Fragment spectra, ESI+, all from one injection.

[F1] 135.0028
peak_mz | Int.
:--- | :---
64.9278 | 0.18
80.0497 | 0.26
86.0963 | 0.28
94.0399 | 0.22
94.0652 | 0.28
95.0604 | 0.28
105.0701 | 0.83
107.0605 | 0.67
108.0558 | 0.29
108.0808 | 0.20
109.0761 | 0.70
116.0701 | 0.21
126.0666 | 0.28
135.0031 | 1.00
Reads as inorganic or metal-containing ion. This scan alone may not settle the call. Eluted at 8.6 min.

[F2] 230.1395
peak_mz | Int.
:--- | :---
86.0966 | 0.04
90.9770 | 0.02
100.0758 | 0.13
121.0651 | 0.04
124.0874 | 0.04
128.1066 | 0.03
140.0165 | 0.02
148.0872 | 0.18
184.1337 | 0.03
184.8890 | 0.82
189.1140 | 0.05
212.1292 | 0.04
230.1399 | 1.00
Ion formula probably C11H20NO4+. The call may need more than this one scan. Eluted at 8.6 min.

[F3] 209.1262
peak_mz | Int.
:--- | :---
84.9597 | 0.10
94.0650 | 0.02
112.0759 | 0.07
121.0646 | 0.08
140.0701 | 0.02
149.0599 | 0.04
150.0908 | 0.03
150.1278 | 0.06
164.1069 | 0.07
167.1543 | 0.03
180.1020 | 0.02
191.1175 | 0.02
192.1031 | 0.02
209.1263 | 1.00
Composition C9H18N2NaO2+; not identified further. Another ion of the same compound would help confirm this. Eluted at 8.6 min.

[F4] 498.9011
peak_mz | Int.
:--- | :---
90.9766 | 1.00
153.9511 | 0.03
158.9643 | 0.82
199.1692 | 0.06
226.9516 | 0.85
Reads as salt cluster ion (C7H3O10F6Na6+). Eluted at 8.6 min.

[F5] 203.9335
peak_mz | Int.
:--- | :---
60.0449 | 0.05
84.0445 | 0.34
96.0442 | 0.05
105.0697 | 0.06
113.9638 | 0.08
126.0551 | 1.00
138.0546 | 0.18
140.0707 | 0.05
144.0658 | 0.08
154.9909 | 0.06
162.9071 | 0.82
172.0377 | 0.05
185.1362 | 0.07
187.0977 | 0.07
No annotation. Eluted at 8.6 min.

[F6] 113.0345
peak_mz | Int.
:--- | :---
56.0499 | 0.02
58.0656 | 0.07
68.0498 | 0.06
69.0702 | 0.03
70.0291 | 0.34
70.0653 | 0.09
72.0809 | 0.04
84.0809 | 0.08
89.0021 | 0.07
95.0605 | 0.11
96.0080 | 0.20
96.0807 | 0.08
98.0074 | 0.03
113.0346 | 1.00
C4H5N2O2+; most likely C4H4N2O2 as [M+H]+. No structure assigned. Eluted at 8.6 min.

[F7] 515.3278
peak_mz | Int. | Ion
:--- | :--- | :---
57.0703 | 0.13 | C4H9+
79.1070 | 0.07 | 
90.9763 | 0.08 | 
170.1185 | 0.06 | 
171.1382 | 0.13 | 
184.8892 | 0.24 | 
197.0361 | 0.14 | C9H10O3P+
291.0772 | 0.49 | C15H16O4P+
329.9797 | 0.06 | 
347.1407 | 0.67 | C19H24O4P+
403.2037 | 1.00 | C23H32O4P+
417.2163 | 0.06 | 
459.2638 | 0.51 | 
460.2678 | 0.08 | 
C31H48O4P+; most likely C31H47O4P as [M+H]+. No structure assigned. Eluted at 8.7 min.

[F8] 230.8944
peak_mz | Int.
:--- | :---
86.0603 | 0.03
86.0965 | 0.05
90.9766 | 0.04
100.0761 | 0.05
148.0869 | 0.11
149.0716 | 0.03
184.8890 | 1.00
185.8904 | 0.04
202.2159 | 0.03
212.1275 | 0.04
Losses from the precursor: CH2O2 to 184.8890. Eluted at 8.7 min.

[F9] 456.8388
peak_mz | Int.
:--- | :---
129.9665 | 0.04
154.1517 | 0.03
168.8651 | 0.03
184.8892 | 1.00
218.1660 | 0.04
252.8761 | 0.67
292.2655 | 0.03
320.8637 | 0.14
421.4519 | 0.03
Reads as inorganic or metal-containing ion. Eluted at 8.7 min.

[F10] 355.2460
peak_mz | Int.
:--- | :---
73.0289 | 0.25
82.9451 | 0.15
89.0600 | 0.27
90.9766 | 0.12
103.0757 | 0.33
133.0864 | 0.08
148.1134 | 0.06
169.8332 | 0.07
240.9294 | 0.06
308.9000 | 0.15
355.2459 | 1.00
Low-mass fragments fit 133.0864 C6H13O3+, 103.0757 C5H11O2+, 89.0600 C4H9O2+, 73.0289 C3H5O2+. Possible markers: 133.0864 (polyethylene glycol unit), 89.0600 (polyethylene glycol unit). Eluted at 8.7 min.

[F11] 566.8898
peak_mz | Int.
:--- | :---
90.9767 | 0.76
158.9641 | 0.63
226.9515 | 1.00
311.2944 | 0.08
Reads as inorganic or metal-containing ion. Eluted at 8.8 min.

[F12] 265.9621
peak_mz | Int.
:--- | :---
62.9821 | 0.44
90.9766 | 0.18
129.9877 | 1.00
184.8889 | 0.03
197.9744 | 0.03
Reads as inorganic or metal-containing ion. Eluted at 8.8 min.

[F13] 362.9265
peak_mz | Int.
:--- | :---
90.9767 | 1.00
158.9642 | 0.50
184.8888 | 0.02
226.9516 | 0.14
Reads as salt cluster ion (C5H5O10Na6+). Eluted at 8.8 min.

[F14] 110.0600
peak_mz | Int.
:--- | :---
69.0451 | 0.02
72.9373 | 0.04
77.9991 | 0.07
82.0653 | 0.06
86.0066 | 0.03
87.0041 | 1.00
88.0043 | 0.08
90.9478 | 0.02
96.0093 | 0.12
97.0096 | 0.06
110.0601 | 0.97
Composition C6H8NO+; not identified further. This scan alone may not settle the call. Eluted at 8.8 min.

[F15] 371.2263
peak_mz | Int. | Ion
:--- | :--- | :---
52.9301 | 0.03 | 
57.9622 | 0.03 | 
73.0286 | 0.15 | C3H5O2+
75.1092 | 0.04 | 
89.0598 | 1.00 | C4H9O2+ (piece *CCOCCO)
90.9763 | 0.06 | 
124.8741 | 0.03 | 
133.0861 | 0.46 | C6H13O3+ (piece *CCOCCOCCO)
135.0022 | 0.04 | 
177.1115 | 0.13 | C8H17O4+ (piece *CCOCCOCCOCCO)
184.8893 | 0.23 | 
185.8909 | 0.04 | 
277.9330 | 0.04 | 
327.2000 | 0.05 | 
[M+H]+ of C16H34O9, probably Octaethylene glycol, OCCOCCOCCOCCOCCOCCOCCOCCO. Eluted at 8.8 min.
Chance of each structure for C16H34O9 [M+H]+: 88% Octaethylene glycol, OCCOCCOCCOCCOCCOCCOCCOCCO | 12% none of these

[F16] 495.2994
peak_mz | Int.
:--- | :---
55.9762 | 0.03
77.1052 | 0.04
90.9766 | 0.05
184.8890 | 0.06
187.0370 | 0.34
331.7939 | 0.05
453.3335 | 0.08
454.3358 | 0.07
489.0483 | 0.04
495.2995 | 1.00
Composition C29H45NaO3P+; not identified further. Another ion of the same compound would help confirm this. Eluted at 8.8 min.

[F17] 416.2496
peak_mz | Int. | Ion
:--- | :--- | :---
50.9171 | 0.04 | 
73.0287 | 0.58 | C3H5O2+
74.0422 | 0.05 | 
89.0597 | 1.00 | C4H9O2+
133.0859 | 0.69 | C6H13O3+
163.8051 | 0.05 | 
169.1882 | 0.06 | 
177.1133 | 0.21 | 
192.9112 | 0.05 | 
270.7951 | 0.06 | 
297.2864 | 0.05 | 
343.2076 | 0.05 | 
371.2261 | 0.20 | 
C17H38NO10+; most likely C17H34O10 as [M+NH4]+. No structure assigned. Class: Carboxylic acids and derivatives. Eluted at 8.9 min.
Chance of each structure for C17H34O10 [M+NH4]+: 21% O=COCCOCCOCCOCCOCCOCCOCCOCCO (in silico) | 79% none of these

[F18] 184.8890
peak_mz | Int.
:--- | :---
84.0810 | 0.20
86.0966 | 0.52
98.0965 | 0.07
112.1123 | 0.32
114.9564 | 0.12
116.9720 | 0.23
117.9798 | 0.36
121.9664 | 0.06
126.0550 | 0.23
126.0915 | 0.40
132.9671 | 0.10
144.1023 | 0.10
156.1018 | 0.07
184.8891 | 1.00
Reads as inorganic or metal-containing ion. This scan alone may not settle the call. Eluted at 8.9 min.

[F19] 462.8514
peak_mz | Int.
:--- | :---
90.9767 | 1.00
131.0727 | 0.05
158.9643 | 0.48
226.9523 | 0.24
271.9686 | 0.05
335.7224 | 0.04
Reads as salt cluster ion (C4H8O10Cl2Na6K+). Eluted at 8.9 min.

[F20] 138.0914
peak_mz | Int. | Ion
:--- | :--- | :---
53.0118 | 0.03 | 
80.0495 | 0.04 | C5H6N+ (loss of C3H6O)
95.0606 | 0.05 | 
110.0602 | 0.07 | C6H8NO+ (loss of C2H4)
110.0962 | 0.04 | 
113.9637 | 0.16 | 
116.8886 | 0.04 | 
121.0394 | 0.06 | 
121.0650 | 1.00 | C8H9O+ (loss of NH3)
122.0683 | 0.06 | 
138.0915 | 0.92 | precursor
Composition C8H12NO+; not identified further. This scan alone may not settle the call. Eluted at 9.0 min.

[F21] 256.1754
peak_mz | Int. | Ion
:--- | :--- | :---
68.8946 | 0.03 | 
89.0598 | 1.00 | C4H9O2+
101.0739 | 0.03 | 
133.0860 | 0.74 | C6H13O3+
177.1121 | 0.08 | C8H17O4+ (loss of C2H9NO2)
195.1225 | 0.03 | 
239.1489 | 0.52 | C10H23O6+ (loss of NH3)
Likely pentaethylene glycol, OCCOCCOCCOCCOCCO or a close isomer (C10H22O6, [M+NH4]+). Eluted at 9.0 min.
Chance of each structure for C10H22O6 [M+NH4]+: 46% pentaethylene glycol, OCCOCCOCCOCCOCCO | 54% none of these

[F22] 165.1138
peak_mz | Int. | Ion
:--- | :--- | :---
59.0609 | 0.05 | C2H7N2+
83.0606 | 0.32 | C4H7N2+ (loss of C4H6N2)
93.9916 | 0.04 | 
107.0603 | 0.63 | C6H7N2+ (loss of C2H6N2)
120.0810 | 1.00 | 
121.0649 | 0.65 | 
122.0681 | 0.07 | 
124.0390 | 0.05 | 
124.0871 | 0.92 | C6H10N3+ (loss of C2H3N)
125.0718 | 0.04 | 
148.0870 | 0.82 | C8H10N3+ (loss of NH3)
148.1120 | 0.07 | 
149.0909 | 0.05 | 
165.1138 | 0.65 | precursor
Composition C8H13N4+; not identified further. Eluted at 9.0 min.

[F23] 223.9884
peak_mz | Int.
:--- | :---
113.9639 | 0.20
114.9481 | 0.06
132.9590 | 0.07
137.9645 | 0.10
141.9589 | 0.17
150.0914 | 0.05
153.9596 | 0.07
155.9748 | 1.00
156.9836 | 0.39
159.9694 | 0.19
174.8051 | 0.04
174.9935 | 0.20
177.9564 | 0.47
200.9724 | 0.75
Reads as inorganic or metal-containing ion. Eluted at 9.0 min.

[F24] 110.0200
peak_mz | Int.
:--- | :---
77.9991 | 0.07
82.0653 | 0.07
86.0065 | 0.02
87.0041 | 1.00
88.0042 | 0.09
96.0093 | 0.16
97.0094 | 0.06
Reads as magnesium adduct ion (MgC2H4N3O+). This scan alone may not settle the call. Eluted at 9.0 min.

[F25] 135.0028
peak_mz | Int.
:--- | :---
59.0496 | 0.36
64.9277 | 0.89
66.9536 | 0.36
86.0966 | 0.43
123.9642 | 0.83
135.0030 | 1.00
Reads as inorganic or metal-containing ion. Eluted at 9.1 min.

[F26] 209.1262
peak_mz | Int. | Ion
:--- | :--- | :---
77.0392 | 0.03 | C6H5+
84.9598 | 0.05 | 
86.0969 | 0.04 | C5H12N+
112.0755 | 0.16 | C6H10NO+ (loss of C3H8NNaO)
121.9099 | 0.03 | 
150.1276 | 0.06 | 
164.1073 | 0.04 | 
173.0589 | 0.03 | 
209.1266 | 1.00 | precursor
C9H18N2NaO2+; most likely C9H18N2O2 as [M+Na]+. No structure assigned. Another ion of the same compound would help confirm this. Eluted at 9.1 min.

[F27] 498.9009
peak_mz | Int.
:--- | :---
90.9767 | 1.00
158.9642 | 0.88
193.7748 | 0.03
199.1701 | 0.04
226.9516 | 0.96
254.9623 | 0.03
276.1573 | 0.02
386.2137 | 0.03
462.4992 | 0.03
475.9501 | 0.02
Reads as salt cluster ion (C7H3O10F6Na6+). Eluted at 9.1 min.

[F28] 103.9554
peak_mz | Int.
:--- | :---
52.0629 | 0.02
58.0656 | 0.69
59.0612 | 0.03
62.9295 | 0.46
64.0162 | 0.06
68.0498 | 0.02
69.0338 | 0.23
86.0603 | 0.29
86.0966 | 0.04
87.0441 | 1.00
Unknown. Eluted at 9.1 min.

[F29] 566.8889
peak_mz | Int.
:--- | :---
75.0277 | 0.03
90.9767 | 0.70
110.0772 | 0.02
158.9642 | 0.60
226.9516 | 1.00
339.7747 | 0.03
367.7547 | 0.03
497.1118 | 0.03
Reads as inorganic or metal-containing ion. Eluted at 9.3 min.

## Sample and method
Acquired on: Q Exactive
Study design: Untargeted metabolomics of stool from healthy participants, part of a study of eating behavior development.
Run type: blank
Method: C18 RP-UHPLC, Q Exactive, positive mode
Title: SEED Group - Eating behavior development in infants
